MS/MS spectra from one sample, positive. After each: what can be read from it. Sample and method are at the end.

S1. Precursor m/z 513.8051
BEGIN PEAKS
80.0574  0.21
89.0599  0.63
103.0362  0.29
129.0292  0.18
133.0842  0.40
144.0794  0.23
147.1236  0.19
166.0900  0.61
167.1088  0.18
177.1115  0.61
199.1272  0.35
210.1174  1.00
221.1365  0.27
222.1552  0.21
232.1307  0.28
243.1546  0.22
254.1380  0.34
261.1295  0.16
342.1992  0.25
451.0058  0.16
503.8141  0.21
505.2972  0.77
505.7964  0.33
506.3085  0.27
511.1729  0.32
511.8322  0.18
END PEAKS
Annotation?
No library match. No formula scored well. Small ions: 147.1236 C5H15N4O+, 89.0599 C4H9O2+. Observed at 3.5 min.

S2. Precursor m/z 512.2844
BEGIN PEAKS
80.0547  0.11
89.0589  1.00 <C4H9O2+>
102.0672  0.09
124.0757  0.10
133.0852  0.40 <C6H13O3+>
135.0909  0.10
144.0780  0.22
155.1023  0.12
166.0901  0.11
170.9848  0.11
177.1118  0.36 <C8H17O4+>
195.0927  0.19
199.1217  0.09
207.1152  0.12 <C16H15+>
210.1309  0.12
217.1032  0.13
229.1421  0.09 <C12H21O4+>
254.1393  0.15 <C13H20NO4+>
297.1577  0.17 <C15H23NO5+•>
298.1667  0.14
307.1385  0.10 <C13H23O8+>
327.1837  0.11
331.1697  0.09
441.2892  0.09
465.4890  0.10
505.2878  0.15
509.2850  0.24
509.3215  0.11
END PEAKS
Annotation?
Tentative composition C26H42NO9+. This ion alone may not settle the call. (p = 0.68). Observed at 3.5 min.

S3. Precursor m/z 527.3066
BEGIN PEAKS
87.0435  0.12 <C4H7O2+>
89.0591  1.00 <C4H9O2+>
90.0637  0.09
131.0681  0.07
133.0852  0.76 <C6H13O3+>
134.0895  0.07
144.0779  0.21
166.0880  0.36
177.1115  0.43 <C8H17O4+>
187.1047  0.07
188.1041  0.50
199.1278  0.16
210.1196  0.34
219.1180  0.09
221.1383  0.51 <C10H21O5+>
232.1309  0.19
243.1534  0.12
254.1448  0.17
265.1656  0.08 <C12H25O6+>
274.1830  0.12
276.1568  0.12
283.1781  0.08
287.1782  0.08 <C22H23+>
298.1680  0.08
516.3105  0.14
525.2932  0.07
525.3170  0.08
527.2997  0.09
END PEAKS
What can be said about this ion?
Tentative composition C24H47O12+. This scan alone may not settle the call. (p = 0.88). Observed at 3.5 min.
Chance of each structure for C24H46O12 [M+H]+: C#COCCOCCOCCOCCOCCOCCOCCOCCOCCOCCOCCO (0.11); C=C(C)C(=O)OCCOCCOCCOCCOCCOCCOCCOCCOCCOCCO (0.05); something else (0.84)

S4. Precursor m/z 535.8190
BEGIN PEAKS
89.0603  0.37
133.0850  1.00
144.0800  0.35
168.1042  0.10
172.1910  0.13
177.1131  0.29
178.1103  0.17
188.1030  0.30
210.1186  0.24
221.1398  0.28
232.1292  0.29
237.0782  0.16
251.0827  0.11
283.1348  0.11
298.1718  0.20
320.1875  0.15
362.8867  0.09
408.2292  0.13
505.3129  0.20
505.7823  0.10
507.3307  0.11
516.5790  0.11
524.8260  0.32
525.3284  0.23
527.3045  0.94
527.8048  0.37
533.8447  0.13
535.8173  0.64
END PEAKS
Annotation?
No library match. No formula scored well. Small ions: 144.0800 C10H10N+, 89.0603 C4H9O2+. Observed at 3.5 min.

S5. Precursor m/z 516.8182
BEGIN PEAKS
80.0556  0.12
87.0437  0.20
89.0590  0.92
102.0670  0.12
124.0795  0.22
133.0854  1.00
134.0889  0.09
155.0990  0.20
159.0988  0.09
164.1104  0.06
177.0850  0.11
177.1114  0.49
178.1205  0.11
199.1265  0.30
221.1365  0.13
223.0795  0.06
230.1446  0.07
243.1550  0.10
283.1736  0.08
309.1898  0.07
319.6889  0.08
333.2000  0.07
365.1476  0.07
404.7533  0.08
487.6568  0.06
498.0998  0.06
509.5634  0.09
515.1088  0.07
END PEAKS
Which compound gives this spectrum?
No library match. No formula scored well. Small ions: 89.0590 C4H9O2+, 87.0437 C4H7O2+. Observed at 3.5 min.

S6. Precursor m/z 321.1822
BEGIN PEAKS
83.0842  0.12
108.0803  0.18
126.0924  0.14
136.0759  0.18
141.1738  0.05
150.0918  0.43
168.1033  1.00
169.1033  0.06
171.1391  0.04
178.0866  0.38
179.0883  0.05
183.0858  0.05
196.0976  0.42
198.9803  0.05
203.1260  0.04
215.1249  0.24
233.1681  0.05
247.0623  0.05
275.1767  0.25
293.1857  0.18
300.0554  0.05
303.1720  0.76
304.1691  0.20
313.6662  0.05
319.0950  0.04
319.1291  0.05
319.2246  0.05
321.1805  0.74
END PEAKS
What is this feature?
Tentative composition C17H25N2O4+. This scan alone may not settle the call. Observed at 3.5 min.

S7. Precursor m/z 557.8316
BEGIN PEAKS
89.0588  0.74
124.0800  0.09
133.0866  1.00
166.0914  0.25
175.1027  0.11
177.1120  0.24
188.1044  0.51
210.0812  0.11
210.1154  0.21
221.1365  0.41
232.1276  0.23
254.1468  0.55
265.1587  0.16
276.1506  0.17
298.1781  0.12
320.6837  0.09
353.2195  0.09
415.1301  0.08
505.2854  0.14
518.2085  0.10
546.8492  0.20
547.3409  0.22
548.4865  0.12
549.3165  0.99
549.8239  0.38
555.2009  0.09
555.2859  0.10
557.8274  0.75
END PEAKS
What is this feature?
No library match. No formula scored well. Small ions: 133.0866 C6H13O3+, 89.0588 C4H9O2+. Observed at 3.5 min.

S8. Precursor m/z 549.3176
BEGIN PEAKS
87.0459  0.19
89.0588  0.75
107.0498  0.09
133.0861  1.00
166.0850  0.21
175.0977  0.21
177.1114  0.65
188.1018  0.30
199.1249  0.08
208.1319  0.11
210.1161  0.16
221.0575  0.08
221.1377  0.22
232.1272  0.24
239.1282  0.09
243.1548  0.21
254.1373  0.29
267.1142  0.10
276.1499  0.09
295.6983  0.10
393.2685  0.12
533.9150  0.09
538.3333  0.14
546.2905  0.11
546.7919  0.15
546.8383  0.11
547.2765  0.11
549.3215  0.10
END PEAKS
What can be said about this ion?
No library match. No formula scored well. Small ions: 133.0861 C6H13O3+, 107.0498 C7H7O+, 89.0588 C4H9O2+. Observed at 3.5 min.

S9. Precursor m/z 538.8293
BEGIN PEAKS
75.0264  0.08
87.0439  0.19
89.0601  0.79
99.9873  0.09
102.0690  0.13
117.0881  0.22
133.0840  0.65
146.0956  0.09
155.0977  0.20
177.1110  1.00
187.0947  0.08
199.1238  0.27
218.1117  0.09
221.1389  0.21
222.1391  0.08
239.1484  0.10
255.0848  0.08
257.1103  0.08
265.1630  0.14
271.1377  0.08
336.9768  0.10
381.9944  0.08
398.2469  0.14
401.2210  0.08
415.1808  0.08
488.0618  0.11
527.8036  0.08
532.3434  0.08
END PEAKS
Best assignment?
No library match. No formula scored well. Small ions: 146.0956 C10H12N+, 89.0601 C4H9O2+, 87.0439 C4H7O2+. Observed at 3.5 min.

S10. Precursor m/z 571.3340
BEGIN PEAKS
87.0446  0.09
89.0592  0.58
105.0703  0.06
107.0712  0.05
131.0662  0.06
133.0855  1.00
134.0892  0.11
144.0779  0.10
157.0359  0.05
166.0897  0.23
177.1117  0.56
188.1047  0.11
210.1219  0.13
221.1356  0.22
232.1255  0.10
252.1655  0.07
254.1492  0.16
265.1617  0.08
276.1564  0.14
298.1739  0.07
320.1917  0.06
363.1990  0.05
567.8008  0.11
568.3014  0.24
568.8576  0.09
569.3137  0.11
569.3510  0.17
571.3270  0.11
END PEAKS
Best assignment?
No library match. No formula scored well. Small ions: 105.0703 C8H9+, 89.0592 C4H9O2+, 87.0446 C4H7O2+. Observed at 3.5 min.

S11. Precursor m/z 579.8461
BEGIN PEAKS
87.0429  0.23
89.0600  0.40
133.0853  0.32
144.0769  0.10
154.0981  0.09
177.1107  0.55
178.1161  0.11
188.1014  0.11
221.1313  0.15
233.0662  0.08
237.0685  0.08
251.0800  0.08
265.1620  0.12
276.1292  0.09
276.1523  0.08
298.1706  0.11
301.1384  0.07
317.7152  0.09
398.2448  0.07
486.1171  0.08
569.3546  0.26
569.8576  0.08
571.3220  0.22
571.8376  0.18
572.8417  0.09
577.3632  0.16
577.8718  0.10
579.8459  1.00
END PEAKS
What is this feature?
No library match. No formula scored well. Small ions: 89.0600 C4H9O2+, 87.0429 C4H7O2+. Observed at 3.5 min.

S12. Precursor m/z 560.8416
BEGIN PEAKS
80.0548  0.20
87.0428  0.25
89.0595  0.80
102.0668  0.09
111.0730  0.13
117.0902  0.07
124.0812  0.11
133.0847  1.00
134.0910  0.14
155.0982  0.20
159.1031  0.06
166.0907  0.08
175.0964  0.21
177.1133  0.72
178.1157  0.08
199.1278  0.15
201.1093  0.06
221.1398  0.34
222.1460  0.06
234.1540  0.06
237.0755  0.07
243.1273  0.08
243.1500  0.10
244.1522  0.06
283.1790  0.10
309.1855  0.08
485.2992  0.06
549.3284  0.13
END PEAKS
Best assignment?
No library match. No formula scored well. Small ions: 89.0595 C4H9O2+. Observed at 3.6 min.

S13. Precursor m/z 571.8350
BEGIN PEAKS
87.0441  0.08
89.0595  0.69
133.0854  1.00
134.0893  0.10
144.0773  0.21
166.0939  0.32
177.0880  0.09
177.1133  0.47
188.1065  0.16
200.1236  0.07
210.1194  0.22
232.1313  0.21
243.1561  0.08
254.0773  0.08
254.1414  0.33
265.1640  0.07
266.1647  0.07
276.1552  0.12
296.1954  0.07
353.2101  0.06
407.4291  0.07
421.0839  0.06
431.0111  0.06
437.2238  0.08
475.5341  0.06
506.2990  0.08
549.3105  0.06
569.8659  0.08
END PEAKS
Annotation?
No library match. No formula scored well. Small ions: 89.0595 C4H9O2+, 87.0441 C4H7O2+. Observed at 3.6 min.

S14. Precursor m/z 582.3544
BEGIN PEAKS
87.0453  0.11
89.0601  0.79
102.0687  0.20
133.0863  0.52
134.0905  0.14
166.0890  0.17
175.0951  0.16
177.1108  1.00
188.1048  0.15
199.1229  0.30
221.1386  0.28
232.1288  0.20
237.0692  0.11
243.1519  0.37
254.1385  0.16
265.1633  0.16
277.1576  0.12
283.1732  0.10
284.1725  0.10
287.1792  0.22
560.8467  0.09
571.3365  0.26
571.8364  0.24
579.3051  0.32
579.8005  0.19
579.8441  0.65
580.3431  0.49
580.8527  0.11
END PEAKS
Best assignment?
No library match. No formula scored well. Small ions: 133.0863 C6H13O3+, 89.0601 C4H9O2+. Observed at 3.6 min.

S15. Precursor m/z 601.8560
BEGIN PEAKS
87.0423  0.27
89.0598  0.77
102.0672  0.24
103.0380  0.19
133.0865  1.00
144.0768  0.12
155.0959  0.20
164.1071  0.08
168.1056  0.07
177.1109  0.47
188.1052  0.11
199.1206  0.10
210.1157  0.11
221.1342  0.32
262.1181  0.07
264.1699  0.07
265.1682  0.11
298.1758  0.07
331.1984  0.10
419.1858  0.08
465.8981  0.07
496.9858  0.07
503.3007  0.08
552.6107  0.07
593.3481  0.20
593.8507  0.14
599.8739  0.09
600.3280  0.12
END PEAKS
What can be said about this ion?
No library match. No formula scored well. Small ions: 164.1071 C10H14NO+, 133.0865 C6H13O3+, 103.0380 C4H7O3+, 89.0598 C4H9O2+. Observed at 3.6 min.

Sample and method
Organism or sample type: Homo sapiens
MS platform: maXis
Study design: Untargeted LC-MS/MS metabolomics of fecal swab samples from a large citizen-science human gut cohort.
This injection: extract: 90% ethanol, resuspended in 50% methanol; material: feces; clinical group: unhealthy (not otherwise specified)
Data set: AmericanGut3K dataset
Tags: Fecal
